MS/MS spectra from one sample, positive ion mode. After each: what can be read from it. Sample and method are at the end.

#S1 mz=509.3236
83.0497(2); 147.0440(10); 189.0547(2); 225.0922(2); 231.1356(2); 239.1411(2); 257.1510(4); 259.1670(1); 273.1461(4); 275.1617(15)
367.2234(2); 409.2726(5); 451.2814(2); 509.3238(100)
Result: Ion formula probably C30H46NaO5+. Retention 5.4 min.
Peak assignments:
83.0497: C5H7O+
147.0440: C9H7O2+
189.0547: C11H9O3+
225.0922: C15H13O2+
231.1356: C13H20NaO2+
239.1411: C15H20NaO+
257.1510: C15H22NaO2+
259.1670: C15H24NaO2+
273.1461: C15H22NaO3+
275.1617: C15H24NaO3+
409.2726: C25H38NaO3+ (loss of C5H8O2)
451.2814: C27H40NaO4+ (loss of C3H6O)
509.3238: C30H46NaO5+ (precursor)

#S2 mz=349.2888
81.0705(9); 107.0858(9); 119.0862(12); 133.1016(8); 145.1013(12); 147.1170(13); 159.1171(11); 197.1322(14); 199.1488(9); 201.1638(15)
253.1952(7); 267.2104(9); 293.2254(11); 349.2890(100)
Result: Tentative formulas, best first: C26H37+ (score 0.86, explains 94%). Assuming C26H37+: fragment formulas: 267.2104 C20H27+, 253.1952 C19H25+, 201.1638 C15H21+, 199.1488 C15H19+, 197.1322 C15H17+, 159.1171 C12H15+, 147.1170 C11H15+, 145.1013 C11H13+, 133.1016 C10H13+, 119.0862 C9H11+, 107.0858 C8H11+, 81.0705 C6H9+. Retention 5.4 min.

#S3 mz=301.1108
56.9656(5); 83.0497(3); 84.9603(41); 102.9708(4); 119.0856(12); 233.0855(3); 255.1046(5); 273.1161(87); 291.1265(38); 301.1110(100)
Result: Mass differences fit CO to 273.1161. Fragments with one fitting formula: 119.0856 C9H11+. Retention 5.4 min.

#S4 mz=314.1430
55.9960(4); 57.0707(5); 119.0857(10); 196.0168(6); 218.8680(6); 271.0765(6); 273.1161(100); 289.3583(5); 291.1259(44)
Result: Fragments with one fitting formula: 119.0857 C9H11+, 57.0707 C4H9+. Retention 5.4 min.

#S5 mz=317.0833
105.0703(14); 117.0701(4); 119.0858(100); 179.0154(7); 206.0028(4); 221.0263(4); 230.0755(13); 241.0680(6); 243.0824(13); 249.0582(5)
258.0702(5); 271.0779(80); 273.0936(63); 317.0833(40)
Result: Mass differences fit CO2 to 273.0936, CH2O2 to 271.0779, C2H2O3 to 243.0824. Fragments with one fitting formula: 119.0858 C9H11+, 105.0703 C8H9+. Retention 5.4 min.

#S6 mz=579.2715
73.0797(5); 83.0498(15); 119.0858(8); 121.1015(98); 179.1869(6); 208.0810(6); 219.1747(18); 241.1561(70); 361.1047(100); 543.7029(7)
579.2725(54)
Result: Fragments with one fitting formula: 121.1015 C9H13+, 119.0858 C9H11+, 83.0498 C5H7O+. Tentative formulas, best first: C35H40NaO6+ (score 0.13, explains 80%). Retention 5.5 min.

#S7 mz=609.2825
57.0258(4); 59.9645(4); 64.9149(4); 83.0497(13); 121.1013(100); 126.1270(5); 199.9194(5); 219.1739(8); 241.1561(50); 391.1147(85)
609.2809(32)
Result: Fragments with one fitting formula: 121.1013 C9H13+, 83.0497 C5H7O+. Tentative formulas, best first: C36H42NaO7+ (score 0.31, explains 76%); C33H46KO8+ (score 0.09, explains 76%). Retention 5.5 min.

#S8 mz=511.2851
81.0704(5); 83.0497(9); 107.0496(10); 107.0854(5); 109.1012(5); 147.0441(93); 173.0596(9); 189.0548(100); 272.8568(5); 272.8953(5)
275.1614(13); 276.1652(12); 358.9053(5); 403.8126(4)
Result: Fragments with one fitting formula: 109.1012 C8H13+, 107.0496 C7H7O+, 83.0497 C5H7O+. Retention 5.5 min.

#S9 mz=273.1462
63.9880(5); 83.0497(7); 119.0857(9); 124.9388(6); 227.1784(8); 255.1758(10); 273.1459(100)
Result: Ion formula probably C15H22NaO3+. Another ion of the same compound would help confirm this. Retention 5.6 min.

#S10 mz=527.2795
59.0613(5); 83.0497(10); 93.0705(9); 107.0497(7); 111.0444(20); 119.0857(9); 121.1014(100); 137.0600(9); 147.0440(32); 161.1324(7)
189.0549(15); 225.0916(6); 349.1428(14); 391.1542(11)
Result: Ion formula probably C34H39O5+. Retention 5.7 min.
Peak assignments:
83.0497: C5H7O+
93.0705: C7H9+
107.0497: C7H7O+
111.0444: C6H7O2+
119.0857: C9H11+
121.1014: C9H13+
137.0600: C8H9O2+
147.0440: C9H7O2+
161.1324: C12H17+
189.0549: C11H9O3+
225.0916: C15H13O2+
349.1428: C22H21O4+ (loss of C12H18O)
391.1542: C24H23O5+ (loss of C10H16)

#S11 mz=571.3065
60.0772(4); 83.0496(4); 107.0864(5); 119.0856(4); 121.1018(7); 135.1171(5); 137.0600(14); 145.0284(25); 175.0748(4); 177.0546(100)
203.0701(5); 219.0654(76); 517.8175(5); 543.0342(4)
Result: Fragments with one fitting formula: 135.1171 C10H15+, 121.1018 C9H13+. Retention 5.7 min.

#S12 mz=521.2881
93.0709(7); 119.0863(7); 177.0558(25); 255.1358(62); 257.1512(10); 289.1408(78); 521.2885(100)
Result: Ion formula probably C30H42NaO6+. Retention 5.7 min.
Peak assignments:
93.0709: C7H9+
119.0863: C9H11+
177.0558: C10H9O3+
255.1358: C15H20NaO2+
257.1512: C15H22NaO2+
289.1408: C15H22NaO4+
521.2885: C30H42NaO6+ (precursor)

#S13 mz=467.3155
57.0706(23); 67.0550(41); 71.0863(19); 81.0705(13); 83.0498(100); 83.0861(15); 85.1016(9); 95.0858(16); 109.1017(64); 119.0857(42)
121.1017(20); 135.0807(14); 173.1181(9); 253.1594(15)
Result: Ion formula probably C30H43O4+. Retention 5.7 min.
Peak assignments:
57.0706: C4H9+
67.0550: C5H7+
71.0863: C5H11+
81.0705: C6H9+
83.0498: C5H7O+
83.0861: C6H11+
85.1016: C6H13+
95.0858: C7H11+
109.1017: C8H13+
119.0857: C9H11+
121.1017: C9H13+
135.0807: C9H11O+
173.1181: C9H17O3+
253.1594: C18H21O+

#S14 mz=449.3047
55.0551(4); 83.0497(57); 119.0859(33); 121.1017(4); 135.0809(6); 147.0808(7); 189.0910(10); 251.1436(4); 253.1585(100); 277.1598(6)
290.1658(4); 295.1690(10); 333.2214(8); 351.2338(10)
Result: Ion formula probably C30H41O3+. Retention 5.8 min.
Peak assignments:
55.0551: C4H7+
83.0497: C5H7O+
119.0859: C9H11+
135.0809: C9H11O+
147.0808: C10H11O+
189.0910: C12H13O2+
251.1436: C18H19O+ (loss of C12H22O2)
253.1585: C18H21O+ (loss of C12H20O2)
277.1598: C20H21O+ (loss of C10H20O2)
295.1690: C20H23O2+ (loss of C10H18O)
333.2214: C24H29O+ (loss of C6H12O2)
351.2338: C24H31O2+ (loss of C6H10O)

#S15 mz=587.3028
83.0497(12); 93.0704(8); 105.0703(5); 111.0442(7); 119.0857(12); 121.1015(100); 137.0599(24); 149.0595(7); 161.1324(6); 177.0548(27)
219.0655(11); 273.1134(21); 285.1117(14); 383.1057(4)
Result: Fragments with one fitting formula: 161.1324 C12H17+, 121.1015 C9H13+, 119.0857 C9H11+, 111.0442 C6H7O2+, 105.0703 C8H9+, 93.0704 C7H9+, 83.0497 C5H7O+. Tentative formulas, best first: C24H47N2O14+ (score 0.14, explains 93%). Retention 5.8 min.

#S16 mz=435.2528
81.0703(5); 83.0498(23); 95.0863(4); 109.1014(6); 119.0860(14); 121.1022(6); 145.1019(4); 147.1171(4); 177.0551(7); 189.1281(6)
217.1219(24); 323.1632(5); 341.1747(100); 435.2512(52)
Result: Tentative formulas, best first: C28H35O4+ (score 0.90, explains 86%); C20H39N2O6S+ (score 0.09, explains 91%). Assuming C28H35O4+: assigned ions: 341.1747 C21H25O4+, 217.1219 C14H17O2+, 189.1281 C13H17O+, 177.0551 C10H9O3+, 147.1171 C11H15+, 145.1019 C11H13+, 121.1022 C9H13+, 119.0860 C9H11+, 109.1014 C8H13+, 83.0498 C5H7O+, 81.0703 C6H9+. Retention 5.8 min.

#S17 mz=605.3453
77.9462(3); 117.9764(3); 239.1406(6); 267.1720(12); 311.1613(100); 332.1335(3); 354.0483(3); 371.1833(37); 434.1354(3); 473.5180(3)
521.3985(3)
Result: Tentative formulas, best first: C30H54O10P+ (score 0.37, explains 70%); C35H50NaO7+ (score 0.21, explains 66%). Retention 5.9 min.

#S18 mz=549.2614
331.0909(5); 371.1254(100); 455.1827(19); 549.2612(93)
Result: Ion formula probably C34H38NaO5+. Another ion of the same compound would help confirm this. Retention 6.0 min.
Peak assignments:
371.1254: C22H20NaO4+ (loss of C12H18O)
455.1827: C27H28NaO5+ (loss of C7H10)
549.2612: C34H38NaO5+ (precursor)

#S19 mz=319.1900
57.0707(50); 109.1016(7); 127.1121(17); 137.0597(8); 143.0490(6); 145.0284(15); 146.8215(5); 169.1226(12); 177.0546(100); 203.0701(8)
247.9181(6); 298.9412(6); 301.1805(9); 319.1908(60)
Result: [M+H]+ of C19H26O4; a weak lead is CCCCCCCC(O)=CC(=O)C=Cc1ccc(O)c(OC)c1 or something close to it. Retention 6.0 min.
Peak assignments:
57.0707: C4H9+
109.1016: C8H13+
127.1121: C8H15O+ (loss of C11H12O3)
137.0597: C8H9O2+ (loss of C11H18O2)
143.0490: C10H7O+ (loss of C9H20O3)
145.0284: C9H5O2+ (loss of C10H22O2)
169.1226: C10H17O2+ (loss of C9H10O2)
177.0546: C10H9O3+ (loss of C9H18O)
203.0701: C12H11O3+ (loss of C7H16O)
301.1805: C19H25O3+ (loss of H2O)
319.1908: C19H27O4+ (precursor)
Structure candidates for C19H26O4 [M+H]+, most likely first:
CCCCCCCC(O)=CC(=O)C=Cc1ccc(O)c(OC)c1 (0.44)
other (0.56)

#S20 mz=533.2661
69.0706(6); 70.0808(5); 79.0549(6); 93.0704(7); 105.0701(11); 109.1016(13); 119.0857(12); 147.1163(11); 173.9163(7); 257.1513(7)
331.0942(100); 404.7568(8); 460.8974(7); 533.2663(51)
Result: Fragments with one fitting formula: 119.0857 C9H11+, 109.1016 C8H13+, 105.0701 C8H9+, 93.0704 C7H9+, 79.0549 C6H7+, 69.0706 C5H9+. Retention 6.0 min.

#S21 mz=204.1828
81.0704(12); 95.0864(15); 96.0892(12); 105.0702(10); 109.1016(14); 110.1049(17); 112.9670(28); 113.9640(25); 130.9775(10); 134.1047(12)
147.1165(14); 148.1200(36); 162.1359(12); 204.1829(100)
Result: The ion is C15H23+. The selected precursor is its M+1 isotope peak. Retention 6.0 min.

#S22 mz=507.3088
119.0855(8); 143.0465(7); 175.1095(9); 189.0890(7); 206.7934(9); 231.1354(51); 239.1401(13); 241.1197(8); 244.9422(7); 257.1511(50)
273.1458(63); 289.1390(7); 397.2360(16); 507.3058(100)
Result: Fragments with one fitting formula: 119.0855 C9H11+. Retention 6.0 min.

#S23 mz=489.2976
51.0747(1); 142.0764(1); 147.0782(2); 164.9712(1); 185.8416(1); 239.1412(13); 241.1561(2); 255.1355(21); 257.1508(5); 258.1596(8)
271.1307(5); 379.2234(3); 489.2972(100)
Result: Ion formula probably C30H42NaO4+. Retention 6.1 min.
Peak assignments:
147.0782: C8H12NaO+
239.1412: C15H20NaO+
241.1561: C15H22NaO+
255.1355: C15H20NaO2+
257.1508: C15H22NaO2+
258.1596: C15H23NaO2+•
271.1307: C15H20NaO3+
489.2972: C30H42NaO4+ (precursor)

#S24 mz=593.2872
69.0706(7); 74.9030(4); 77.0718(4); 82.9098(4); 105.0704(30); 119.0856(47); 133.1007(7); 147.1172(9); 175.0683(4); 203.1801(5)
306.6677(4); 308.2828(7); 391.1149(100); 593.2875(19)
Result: Fragments with one fitting formula: 147.1172 C11H15+, 119.0856 C9H11+, 105.0704 C8H9+, 69.0706 C5H9+. Retention 6.2 min.

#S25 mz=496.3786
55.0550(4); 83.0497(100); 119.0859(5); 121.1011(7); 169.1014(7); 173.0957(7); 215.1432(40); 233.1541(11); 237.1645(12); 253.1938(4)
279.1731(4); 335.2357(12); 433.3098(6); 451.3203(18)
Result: Mass differences fit C2H7N to 451.3203. Tentative formulas, best first: C32H50NO3+ (score 0.86, explains 79%). Assuming C32H50NO3+: peaks explained: 451.3203 C30H43O3+, 433.3098 C30H41O2+, 237.1645 C18H21+, 233.1541 C15H21O2+, 215.1432 C15H19O+, 173.0957 C12H13O+, 169.1014 C13H13+, 121.1011 C9H13+, 119.0859 C9H11+, 83.0497 C5H7O+. Retention 6.4 min.

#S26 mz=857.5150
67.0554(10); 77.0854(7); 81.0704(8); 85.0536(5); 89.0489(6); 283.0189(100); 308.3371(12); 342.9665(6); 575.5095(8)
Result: Likely the lipid PI 34:2 (C43H79O13P, [M+Na]+). Retention 6.6 min.
Peak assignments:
81.0704: C6H9+
283.0189: C6H13NaO9P+
342.9665: C6H9NaO13P+

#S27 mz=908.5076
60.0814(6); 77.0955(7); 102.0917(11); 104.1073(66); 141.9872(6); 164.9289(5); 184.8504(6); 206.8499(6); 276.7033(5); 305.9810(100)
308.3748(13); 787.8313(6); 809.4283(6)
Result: Fragments with one fitting formula: 104.1073 C5H14NO+, 102.0917 C5H12NO+, 60.0814 C3H10N+. Possible markers: 104.1073 (choline). Retention 6.9 min.

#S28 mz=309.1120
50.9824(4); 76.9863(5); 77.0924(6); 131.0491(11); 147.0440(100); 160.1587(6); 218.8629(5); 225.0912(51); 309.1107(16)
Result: Likely Bisdemethoxycurcumin, O=C(C=Cc1ccc(O)cc1)CC(=O)C=Cc1ccc(O)cc1 (C19H16O4, [M+H]+). Likely class: Diarylheptanoids. Retention 7.0 min.
Peak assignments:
76.9863: CHO4+
131.0491: C9H7O+ (loss of C10H10O3)
147.0440: C9H7O2+ coumaroyl acylium
225.0912: C15H13O2+ (loss of C4H4O2)
309.1107: C19H17O4+ (precursor)
Structure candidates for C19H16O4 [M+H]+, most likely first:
Bisdemethoxycurcumin, O=C(C=Cc1ccc(O)cc1)CC(=O)C=Cc1ccc(O)cc1 (0.79)
other (0.21)

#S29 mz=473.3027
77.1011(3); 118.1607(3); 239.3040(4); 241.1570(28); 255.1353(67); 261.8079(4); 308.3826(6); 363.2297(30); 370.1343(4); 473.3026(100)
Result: Tentative formulas, best first: C25H46O6P+ (score 0.66, explains 61%). The first would be C25H45O6P as [M+H]+. Assuming C25H46O6P+: fragment formulas: 363.2297 C18H36O5P+, 255.1353 C10H24O5P+, 241.1570 C10H26O4P+. Retention 7.1 min.

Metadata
Source given for the study: Homo sapiens
Acquired on: Q Exactive
Extract: methanol-water (1:1)
Method: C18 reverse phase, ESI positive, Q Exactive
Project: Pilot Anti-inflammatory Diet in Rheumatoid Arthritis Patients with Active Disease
Tags: rheumatoid arthritis, diet
